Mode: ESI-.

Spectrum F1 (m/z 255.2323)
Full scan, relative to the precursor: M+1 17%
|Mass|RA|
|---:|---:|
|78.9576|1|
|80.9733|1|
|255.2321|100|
Ion formula C16H31O2-; adduct and structure open. A better scan would help confirm this. Observed at 126 s. CE 35.

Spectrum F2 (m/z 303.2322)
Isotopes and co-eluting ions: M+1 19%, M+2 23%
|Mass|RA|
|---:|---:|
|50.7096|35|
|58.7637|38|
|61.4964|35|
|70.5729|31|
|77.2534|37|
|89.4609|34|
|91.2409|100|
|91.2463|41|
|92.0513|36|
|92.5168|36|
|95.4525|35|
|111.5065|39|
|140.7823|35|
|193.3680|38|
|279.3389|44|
Best ion formula, uncertain: C20H31O2-. A better scan would help confirm this. Some main peaks are unassigned, so the spectrum may be mixed. Observed at 132 s. CE 35.

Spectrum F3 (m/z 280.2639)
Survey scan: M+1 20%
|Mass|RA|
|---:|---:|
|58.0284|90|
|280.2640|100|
Ion formula C18H34NO-; adduct and structure open. Observed at 111 s. CE 35.

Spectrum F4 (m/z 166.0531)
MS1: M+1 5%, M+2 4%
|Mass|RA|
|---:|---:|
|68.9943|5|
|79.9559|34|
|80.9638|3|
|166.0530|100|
Likely inorganic or metal-containing ion. A better scan would help confirm this. Observed at 142 s. CE 35.

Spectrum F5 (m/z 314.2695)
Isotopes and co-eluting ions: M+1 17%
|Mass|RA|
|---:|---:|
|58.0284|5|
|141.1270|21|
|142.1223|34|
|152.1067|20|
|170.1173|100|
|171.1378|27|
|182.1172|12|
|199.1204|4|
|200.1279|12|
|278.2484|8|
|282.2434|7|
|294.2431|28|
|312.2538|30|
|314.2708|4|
Ion formula C18H36NO3-; adduct and structure open. Observed at 99 s. CE 35.

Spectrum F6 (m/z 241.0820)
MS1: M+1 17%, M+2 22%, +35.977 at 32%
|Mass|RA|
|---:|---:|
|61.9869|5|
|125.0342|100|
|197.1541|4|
[M-H]- of C10H14N2O5, probably Thymidine, Cc1cn(C2CC(O)C(CO)O2)c(=O)[nH]c1=O. Observed at 144 s. CE 35.

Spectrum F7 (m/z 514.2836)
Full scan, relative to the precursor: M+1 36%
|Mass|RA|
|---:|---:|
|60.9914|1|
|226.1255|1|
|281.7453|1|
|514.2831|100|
Best ion formula, uncertain: C26H44NO7S-. A better scan would help confirm this. Observed at 117 s. CE 35.

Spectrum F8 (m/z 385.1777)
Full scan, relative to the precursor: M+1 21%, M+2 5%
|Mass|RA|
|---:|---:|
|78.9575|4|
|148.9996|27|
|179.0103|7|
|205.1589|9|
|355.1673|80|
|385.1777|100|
Likely metal adduct ion. Observed at 97 s. CE 35.

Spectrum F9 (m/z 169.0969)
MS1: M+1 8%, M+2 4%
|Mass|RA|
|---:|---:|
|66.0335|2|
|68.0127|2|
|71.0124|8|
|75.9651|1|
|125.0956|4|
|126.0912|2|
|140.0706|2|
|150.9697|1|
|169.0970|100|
Losses from the precursor: HNCO to 126.0912. Best ion formula, uncertain: C8H13N2O2-. The call may need more than this one scan. Observed at 133 s. CE 35.

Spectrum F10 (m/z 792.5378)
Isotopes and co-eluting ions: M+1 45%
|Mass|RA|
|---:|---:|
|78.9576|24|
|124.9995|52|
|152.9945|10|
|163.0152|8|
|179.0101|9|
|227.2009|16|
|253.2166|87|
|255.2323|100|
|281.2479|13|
[M-H]- of C41H80NO11P; a weak lead is CCCCCCCCCCCCCCCC(=O)OCC(COP(=O)(O)OCCNC(=O)OCCOC)OC(=O)CCCCCCCCCCCCCCC or something close to it. Observed at 136 s. CE 35.
Chance of each structure for C41H80NO11P [M-H]-: CCCCCCCCCCCCCCCC(=O)OCC(COP(=O)(O)OCCNC(=O)OCCOC)OC(=O)CCCCCCCCCCCCCCC: 0.51; none of these: 0.49

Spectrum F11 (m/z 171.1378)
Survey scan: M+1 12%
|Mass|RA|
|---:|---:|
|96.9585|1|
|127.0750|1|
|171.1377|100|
Ion formula C10H19O2-; adduct and structure open. A better scan would help confirm this. Observed at 100 s. CE 35.

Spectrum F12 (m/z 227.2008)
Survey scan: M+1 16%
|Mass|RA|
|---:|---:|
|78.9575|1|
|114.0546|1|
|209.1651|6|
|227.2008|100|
Ion C14H27O2-, likely [M-H]- of C14H28O2; structure open. Observed at 139 s. CE 35.

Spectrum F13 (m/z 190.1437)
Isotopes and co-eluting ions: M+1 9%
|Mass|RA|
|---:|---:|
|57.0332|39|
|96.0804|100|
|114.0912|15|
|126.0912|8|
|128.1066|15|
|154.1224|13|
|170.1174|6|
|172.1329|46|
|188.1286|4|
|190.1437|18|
Losses from the precursor: H2O to 172.1329, 2 H2O to 154.1224. Ion formula C9H20NO3-; adduct and structure open. Observed at 120 s. CE 35.

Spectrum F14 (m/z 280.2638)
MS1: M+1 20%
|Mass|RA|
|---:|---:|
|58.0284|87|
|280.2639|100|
Ion formula C18H34NO-; adduct and structure open. Observed at 135 s. CE 35.

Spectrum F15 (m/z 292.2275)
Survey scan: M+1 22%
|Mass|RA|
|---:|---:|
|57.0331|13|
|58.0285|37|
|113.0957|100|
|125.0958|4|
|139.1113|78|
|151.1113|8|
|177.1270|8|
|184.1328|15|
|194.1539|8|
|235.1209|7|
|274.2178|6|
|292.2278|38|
Ion formula C18H30NO2-; adduct and structure open. Observed at 103 s. CE 35.

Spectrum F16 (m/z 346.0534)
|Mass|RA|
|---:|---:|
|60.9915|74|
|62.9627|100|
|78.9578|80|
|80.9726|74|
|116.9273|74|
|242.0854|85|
Likely inorganic or metal-containing ion. Observed at 126 s. CE 35.

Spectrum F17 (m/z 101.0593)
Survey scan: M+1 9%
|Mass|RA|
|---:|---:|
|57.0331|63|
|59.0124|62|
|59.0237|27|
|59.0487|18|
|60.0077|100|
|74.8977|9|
Losses from the precursor: C2H2O to 59.0487, C3H6 to 59.0124. No formula scored well. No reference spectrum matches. Observed at 106 s. CE 35.

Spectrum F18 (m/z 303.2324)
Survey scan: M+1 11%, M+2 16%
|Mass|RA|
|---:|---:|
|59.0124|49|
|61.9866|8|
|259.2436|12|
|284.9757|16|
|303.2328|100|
Losses from the precursor: CO2 to 259.2436. Best ion formula, uncertain: C20H31O2-. Observed at 108 s. CE 35.

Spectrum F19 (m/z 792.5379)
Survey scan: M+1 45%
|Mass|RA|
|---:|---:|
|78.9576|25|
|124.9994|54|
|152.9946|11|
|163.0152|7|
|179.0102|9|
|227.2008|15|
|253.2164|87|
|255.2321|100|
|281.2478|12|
[M-H]- of C41H80NO11P; a weak lead is CCCCCCCCCCCCCCCC(=O)OCC(COP(=O)(O)OCCNC(=O)OCCOC)OC(=O)CCCCCCCCCCCCCCC or something close to it. Observed at 111 s. CE 35.
Chance of each structure for C41H80NO11P [M-H]-: CCCCCCCCCCCCCCCC(=O)OCC(COP(=O)(O)OCCNC(=O)OCCOC)OC(=O)CCCCCCCCCCCCCCC: 0.51; none of these: 0.49

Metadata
Species: Mus musculus
Acquired on: Thermo Q Exactive Orbitrap
Study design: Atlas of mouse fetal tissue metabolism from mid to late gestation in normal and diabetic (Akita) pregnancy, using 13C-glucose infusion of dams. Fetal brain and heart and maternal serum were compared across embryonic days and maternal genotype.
Health: normal pregnancy (euglycemic)
Genotype: wild type dam
Treatment: 13C-glucose infusion of dam for 3 hours
Material: fetal brain
Time: embryonic day 15
Data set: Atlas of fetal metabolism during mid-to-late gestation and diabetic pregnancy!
